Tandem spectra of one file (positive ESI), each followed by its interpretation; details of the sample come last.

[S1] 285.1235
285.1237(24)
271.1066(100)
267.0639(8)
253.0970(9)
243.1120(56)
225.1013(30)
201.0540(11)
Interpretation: Likely formula C16H16N2O3 ([M+H]+, ion C16H17N2O3+). Observed at 2563 s.
Peak assignments: 201.0540: C12H9O3+ (loss of C4H8N2) | 225.1013: C14H13N2O+ (loss of C2H4O2) | 243.1120: C14H15N2O2+ (loss of C2H2O) | 253.0970: C15H13N2O2+ (loss of CH4O) | 271.1066: C15H15N2O3+ (loss of CH2) | 285.1237: C16H17N2O3+ precursor

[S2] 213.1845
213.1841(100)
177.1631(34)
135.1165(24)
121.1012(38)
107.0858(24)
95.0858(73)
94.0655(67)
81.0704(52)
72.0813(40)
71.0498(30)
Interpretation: Neutral losses: 2 H2O to 177.1631. Fragments with one fitting formula: 95.0858 C7H11+, 81.0704 C6H9+, 71.0498 C4H7O+. Formula: undetermined. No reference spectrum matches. Observed at 2567 s.

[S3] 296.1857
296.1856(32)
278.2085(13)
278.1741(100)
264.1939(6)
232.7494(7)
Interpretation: Likely formula C16H25NO4 ([M+H]+, ion C16H26NO4+). Observed at 2576 s.
Peak assignments: 278.1741: C16H24NO3+ (loss of H2O) | 296.1856: C16H26NO4+ precursor
Structure candidates for C16H25NO4 [M+H]+, most likely first: 0.15 Serratanidine, CC1(O)CC(O)C23CCCN4CCCC42C(=O)CC3C1O | 0.85 other

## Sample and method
Species: Streptomyces coelicolor
MS platform: Diones UltiMate 3000
Preparation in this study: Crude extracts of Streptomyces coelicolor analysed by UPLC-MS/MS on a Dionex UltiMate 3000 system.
Dataset: Streptomyces data August 2019
